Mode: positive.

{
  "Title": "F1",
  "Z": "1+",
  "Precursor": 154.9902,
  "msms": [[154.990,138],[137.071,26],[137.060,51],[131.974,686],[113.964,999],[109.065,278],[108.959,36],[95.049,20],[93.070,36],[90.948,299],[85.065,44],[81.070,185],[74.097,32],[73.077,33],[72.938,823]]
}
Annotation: Reads as inorganic or metal-containing ion. Retention time: 10.6 min.

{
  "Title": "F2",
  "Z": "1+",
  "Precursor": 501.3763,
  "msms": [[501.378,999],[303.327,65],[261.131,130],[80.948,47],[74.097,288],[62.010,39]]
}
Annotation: Ion formula probably C26H54NaO7+. This scan alone may not settle the call. Retention time: 10.7 min.

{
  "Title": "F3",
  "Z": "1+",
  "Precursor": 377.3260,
  "msms": [[218.927,51],[195.123,194,"C8H19O5+"],[177.112,50],[151.096,46,"C6H15O4+"],[133.086,319],[107.071,74,"C4H11O3+"],[89.060,999],[71.086,28],[57.070,39]]
}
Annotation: Tentatively 2-[2-[2-(2-tridecoxyethoxy)ethoxy]ethoxy]ethanol, CCCCCCCCCCCCCOCCOCCOCCOCCO or a related isomer (C21H44O5, [M+H]+). Retention time: 10.7 min.
Candidates for C21H44O5 [M+H]+, with the chance of each: 2-[2-[2-(2-tridecoxyethoxy)ethoxy]ethoxy]ethanol, CCCCCCCCCCCCCOCCOCCOCCOCCO, p=0.57 | something else, p=0.43

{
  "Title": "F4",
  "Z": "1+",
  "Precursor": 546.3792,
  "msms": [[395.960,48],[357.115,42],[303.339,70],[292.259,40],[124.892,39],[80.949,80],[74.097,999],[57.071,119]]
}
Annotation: Tentative formulas, best first: C32H52NO6+ (37% of fragment height). Small ions: 74.097 C4H12N+. Retention time: 10.7 min.

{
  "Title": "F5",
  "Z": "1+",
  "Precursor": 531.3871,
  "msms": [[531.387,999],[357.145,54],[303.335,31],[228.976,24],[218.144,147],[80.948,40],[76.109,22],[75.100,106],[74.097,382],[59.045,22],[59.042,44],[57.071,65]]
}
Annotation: Composition C27H56NaO8+; not identified further. This ion alone may not settle the call. Retention time: 10.7 min.

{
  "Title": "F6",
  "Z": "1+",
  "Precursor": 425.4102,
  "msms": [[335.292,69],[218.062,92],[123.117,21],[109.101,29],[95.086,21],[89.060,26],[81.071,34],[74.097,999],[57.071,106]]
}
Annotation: Tentative formulas, best first: C26H53N2O2+ (46% of fragment height). Top candidate: [M+H]+ of C26H52N2O2. If C26H53N2O2+: main product ions: 74.097 C4H12N+, 57.071 C4H9+. Retention time: 10.7 min.

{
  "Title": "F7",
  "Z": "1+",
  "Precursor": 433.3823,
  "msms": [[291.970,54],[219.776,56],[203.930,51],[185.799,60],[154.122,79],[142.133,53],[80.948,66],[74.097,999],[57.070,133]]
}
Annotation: Small ions: 74.097 C4H12N+, 57.070 C4H9+. Retention time: 10.7 min.

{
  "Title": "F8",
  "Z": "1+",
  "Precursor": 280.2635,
  "msms": [[280.264,224,"precursor"],[263.237,383,"C18H31O+ (NH3 lost)"],[245.226,415,"C18H29+ (H2O + NH3 lost)"],[147.117,206,"C11H15+"],[133.101,287,"C10H13+"],[123.117,279,"C9H15+"],[121.101,260,"C9H13+"],[109.102,633,"C8H13+"],[107.086,211,"C8H11+"],[97.102,428,"C7H13+"],[95.086,993,"C7H11+"],[93.070,219,"C7H9+"],[83.086,745,"C6H11+"],[81.070,999,"C6H9+"],[69.071,771,"C5H9+"],[67.055,545,"C5H7+"],[57.071,307,"C4H9+"],[55.055,472,"C4H7+"]]
}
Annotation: A weak lead: FA 18:2 amide, C18H33NO, [M+H]+. Retention time: 10.8 min.

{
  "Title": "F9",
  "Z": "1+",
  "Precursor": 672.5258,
  "msms": [[291.169,21],[221.138,21],[183.162,142],[177.112,94,"C8H17O4+"],[133.086,501,"C6H13O3+"],[131.070,31],[130.085,24],[89.060,999,"C4H9O2+"],[87.044,62,"C4H7O2+"],[74.097,295],[57.071,42,"C4H9+"]]
}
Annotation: Ion formula probably C34H74NO11+. Retention time: 10.8 min.

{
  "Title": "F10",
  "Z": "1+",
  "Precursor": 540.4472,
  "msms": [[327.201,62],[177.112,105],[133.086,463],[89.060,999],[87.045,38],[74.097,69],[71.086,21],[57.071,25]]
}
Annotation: Tentatively CCCCCCCCCCCCCCOCCOCCOCCOCCOCCOCCOCCO or a related isomer (C28H58O8, [M+NH4]+). Retention time: 10.8 min.
Candidates for C28H58O8 [M+NH4]+, with the chance of each: CCCCCCCCCCCCCCOCCOCCOCCOCCOCCOCCOCCO, p=0.60 | something else, p=0.40

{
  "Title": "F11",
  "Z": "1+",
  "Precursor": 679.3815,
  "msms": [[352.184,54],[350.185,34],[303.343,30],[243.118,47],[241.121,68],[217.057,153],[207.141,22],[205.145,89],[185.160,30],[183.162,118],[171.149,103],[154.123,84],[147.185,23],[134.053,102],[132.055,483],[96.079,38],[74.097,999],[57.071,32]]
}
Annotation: Small ions: 171.149 C9H19N2O+, 154.123 C9H16NO+, 74.097 C4H12N+. Retention time: 10.8 min.

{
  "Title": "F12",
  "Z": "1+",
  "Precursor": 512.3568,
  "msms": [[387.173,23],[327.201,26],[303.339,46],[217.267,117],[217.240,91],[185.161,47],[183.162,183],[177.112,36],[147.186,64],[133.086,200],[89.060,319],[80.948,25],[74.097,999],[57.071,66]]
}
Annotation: Tentative formulas, best first: C28H50NO7+ (47% of fragment height). Small ions: 89.060 C4H9O2+, 74.097 C4H12N+. Often a marker: 89.060 (polyethylene glycol unit); isomers are possible. Retention time: 10.8 min.

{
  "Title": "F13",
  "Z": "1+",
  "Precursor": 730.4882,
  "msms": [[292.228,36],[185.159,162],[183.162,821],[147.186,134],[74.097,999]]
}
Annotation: Tentative formulas, best first: C42H68NO9+ (69% of fragment height). Small ions: 74.097 C4H12N+. Retention time: 10.8 min.

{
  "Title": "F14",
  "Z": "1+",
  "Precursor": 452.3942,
  "msms": [[239.149,222,"C10H23O6+"],[195.123,36],[177.112,73],[151.097,40],[133.086,480],[107.071,28],[89.060,999],[74.097,28],[71.086,26],[57.071,34]]
}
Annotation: [M+NH4]+ of C24H50O6; probably CCCCCCCCCCCCCCOCCOCCOCCOCCOCCO or a near isomer. Retention time: 10.9 min.
Candidates for C24H50O6 [M+NH4]+, with the chance of each: CCCCCCCCCCCCCCOCCOCCOCCOCCOCCO, p=0.75 | something else, p=0.25

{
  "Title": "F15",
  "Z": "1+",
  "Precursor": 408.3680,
  "msms": [[303.341,30],[195.123,454,"C8H19O5+"],[177.112,64],[151.096,62,"C6H15O4+"],[133.086,353],[107.071,68,"C4H11O3+"],[89.060,999],[74.097,105],[71.086,33],[58.066,112],[57.071,57,"C4H9+"]]
}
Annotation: Tentatively 2-[2-[2-(2-tetradecoxyethoxy)ethoxy]ethoxy]ethanol, CCCCCCCCCCCCCCOCCOCCOCCOCCO or a related isomer (C22H46O5, [M+NH4]+). Likely class: Organooxygen compounds. Retention time: 10.9 min.
Candidates for C22H46O5 [M+NH4]+, with the chance of each: 2-[2-[2-(2-tetradecoxyethoxy)ethoxy]ethoxy]ethanol, CCCCCCCCCCCCCCOCCOCCOCCOCCO, p=0.64 | something else, p=0.36

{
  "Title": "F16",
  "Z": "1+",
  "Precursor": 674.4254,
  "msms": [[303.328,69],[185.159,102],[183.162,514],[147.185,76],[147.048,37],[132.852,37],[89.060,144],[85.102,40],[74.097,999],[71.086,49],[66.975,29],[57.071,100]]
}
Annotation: Tentative formulas, best first: C38H60NO9+ (55% of fragment height). Small ions: 89.060 C4H9O2+, 74.097 C4H12N+. Retention time: 10.9 min.

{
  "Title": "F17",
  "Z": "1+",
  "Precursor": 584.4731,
  "msms": [[371.229,20],[303.324,26],[177.112,108],[133.086,410,"C6H13O3+"],[127.148,24],[117.091,30],[107.071,21],[97.102,38],[89.060,999,"C4H9O2+"],[87.044,51,"C4H7O2+"],[85.102,133,"C6H13+"],[83.086,33],[74.097,101],[73.065,64,"C4H9O+"],[71.086,246,"C5H11+"],[57.071,263,"C4H9+"]]
}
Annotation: Tentatively CCCCCCCCCCCCCCOCCOCCOCCOCCOCCOCCOCCOCCO or a related isomer (C30H62O9, [M+NH4]+). Likely class: Organooxygen compounds. Retention time: 10.9 min.
Candidates for C30H62O9 [M+NH4]+, with the chance of each: CCCCCCCCCCCCCCOCCOCCOCCOCCOCCOCCOCCOCCO, p=0.60 | something else, p=0.40

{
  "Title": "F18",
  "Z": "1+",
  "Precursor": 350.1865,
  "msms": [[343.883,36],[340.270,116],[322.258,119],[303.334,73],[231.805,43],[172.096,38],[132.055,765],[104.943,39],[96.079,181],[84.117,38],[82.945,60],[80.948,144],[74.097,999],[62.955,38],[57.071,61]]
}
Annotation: Small ions: 74.097 C4H12N+, 57.071 C4H9+. Retention time: 10.9 min.

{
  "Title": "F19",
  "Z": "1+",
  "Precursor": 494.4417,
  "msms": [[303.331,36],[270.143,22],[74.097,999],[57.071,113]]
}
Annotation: Small ions: 74.097 C4H12N+, 57.071 C4H9+. Retention time: 11.0 min.

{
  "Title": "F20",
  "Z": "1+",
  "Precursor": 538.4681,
  "msms": [[351.099,32],[340.383,30],[301.775,31],[283.282,125],[282.276,140],[253.901,35],[133.085,27],[74.097,999],[57.070,124,"C4H9+"]]
}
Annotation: Ion formula probably C29H64NO7+. This scan alone may not settle the call. Retention time: 11.0 min.

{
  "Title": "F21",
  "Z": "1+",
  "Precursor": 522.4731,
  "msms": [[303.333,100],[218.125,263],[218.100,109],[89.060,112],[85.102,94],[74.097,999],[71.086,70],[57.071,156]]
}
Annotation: Small ions: 89.060 C4H9O2+, 85.102 C6H13+, 74.097 C4H12N+, 57.071 C4H9+. Retention time: 11.0 min.

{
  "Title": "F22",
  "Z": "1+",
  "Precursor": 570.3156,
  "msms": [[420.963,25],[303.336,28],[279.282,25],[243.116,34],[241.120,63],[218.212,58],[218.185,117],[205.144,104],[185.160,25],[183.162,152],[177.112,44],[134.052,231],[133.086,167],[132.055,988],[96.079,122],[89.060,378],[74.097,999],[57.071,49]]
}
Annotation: Small ions: 133.086 C6H13O3+, 89.060 C4H9O2+, 74.097 C4H12N+. Often a marker: 133.086 (polyethylene glycol unit), 89.060 (polyethylene glycol unit); isomers are possible. Retention time: 11.1 min.

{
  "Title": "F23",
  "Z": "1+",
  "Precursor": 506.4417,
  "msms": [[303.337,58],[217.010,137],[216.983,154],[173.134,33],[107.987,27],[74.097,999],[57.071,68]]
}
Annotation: Tentative formulas, best first: C28H60NO6+ (38% of fragment height). Small ions: 74.097 C4H12N+. Retention time: 11.1 min.

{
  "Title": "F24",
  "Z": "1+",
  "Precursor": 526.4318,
  "msms": [[217.880,171],[217.853,194],[177.111,95],[133.086,479],[127.050,46],[89.060,999],[85.066,45,"C5H9O+"],[78.952,47],[74.097,511],[57.071,62,"C4H9+"]]
}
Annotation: Ion formula probably C27H60NO8+. Retention time: 11.1 min.

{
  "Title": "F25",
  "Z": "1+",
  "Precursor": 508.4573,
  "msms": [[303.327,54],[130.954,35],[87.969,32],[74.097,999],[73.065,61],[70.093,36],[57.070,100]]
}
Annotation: Small ions: 74.097 C4H12N+, 73.065 C4H9O+, 57.070 C4H9+. Retention time: 11.2 min.

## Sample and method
Source given for the study: environmental samples
Instrument: Q Exactive
Study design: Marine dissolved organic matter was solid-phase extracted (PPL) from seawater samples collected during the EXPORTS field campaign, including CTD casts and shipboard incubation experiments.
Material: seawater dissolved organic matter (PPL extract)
Method: LC-MS/MS positive mode, Q Exactive
Setting: CTD cast seawater
Title: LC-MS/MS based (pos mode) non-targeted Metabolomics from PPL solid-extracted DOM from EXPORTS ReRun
Tags: dom, EXPORTS, Marine Metabolomics
